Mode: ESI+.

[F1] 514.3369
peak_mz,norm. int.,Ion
285.2569,1000,C21H33+
341.3997,251,
466.9874,136,
461.2879,127,C27H41O6+
143.0298,83,
193.2137,78,
343.0923,67,
193.2490,64,
467.0614,57,
474.9398,47,
What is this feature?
C27H48NO8+; most likely C27H44O8 as [M+NH4]+. No structure assigned. Likely class: Steroids and steroid derivatives. Confidence 0.88. Retention 544 s.
Possible structures for C27H44O8 [M+NH4]+ (probability): Pregnanediol glucuronide, CC(O)C1CCC2C3CCC4CC(OC5OC(C(=O)O)C(O)C(O)C5O)CCC4(C)C3CCC12C, p=0.38; CC1CC2CC(OC3OC(C(=O)O)C(O)C(O)C3O)CCC2(C)C2CCC3(C)C(CCC3(C)O)C12, p=0.13; CC(O)C1CCC2C3CCC4CC(OC5C(O)OC(C(=O)O)C(O)C5O)CCC4(C)C3CCC12C, p=0.03; other, p=0.46

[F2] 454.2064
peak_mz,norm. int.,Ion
278.1747,1000,C16H24NO3+
341.3624,440,
343.1253,172,C15H21NO8+•
191.7751,153,
143.0374,138,
262.7052,109,
307.6890,83,
353.2120,82,
133.8327,73,
348.9382,71,
What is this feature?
Ion formula probably C22H32NO9+. Confidence 0.64. Retention 420 s.

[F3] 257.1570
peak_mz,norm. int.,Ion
229.1254,1000,C12H21O2S+
211.1141,219,C12H19OS+
145.0312,110,C6H9O2S+
143.0470,77,
191.7854,67,
193.2267,57,
239.1770,38,
239.1470,37,
70.9203,36,
127.0205,33,
What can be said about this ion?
Ion formula probably C14H25O2S+. Another ion of the same compound would help confirm this. Confidence 0.60. Retention 495 s.

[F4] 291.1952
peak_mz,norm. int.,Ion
249.1844,1000,C16H25O2+
143.0276,95,
193.2390,72,
193.1953,61,C14H25+
156.9731,46,
193.2180,42,
173.0618,37,
168.1482,35,
94.9596,34,
168.0889,31,
Annotation?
C18H27O3+; most likely C18H26O3 as [M+H]+. No structure assigned. Confidence 0.84. Retention 624 s.
Possible structures for C18H26O3 [M+H]+ (probability): Inocoterone acetate, CCC1=C2CCC3(C)C(OC(C)=O)CCC3C2CCC1=O, p=0.28; COc1cc(C)c(OC(C)=O)c2c1C(C)CCC2C(C)C, p=0.04; C=C1CC(C)(C(C)(C)C)C(=O)C2C1C(C(C)=O)C2C(C)=O, p=0.04; other, p=0.64

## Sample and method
Organism: Homo sapiens
Mass spectrometer: LTQ Orbitrap
Method: positive ionization, DDA, LTQ Orbitrap
Material: urine
Time: 60 min
Treatment: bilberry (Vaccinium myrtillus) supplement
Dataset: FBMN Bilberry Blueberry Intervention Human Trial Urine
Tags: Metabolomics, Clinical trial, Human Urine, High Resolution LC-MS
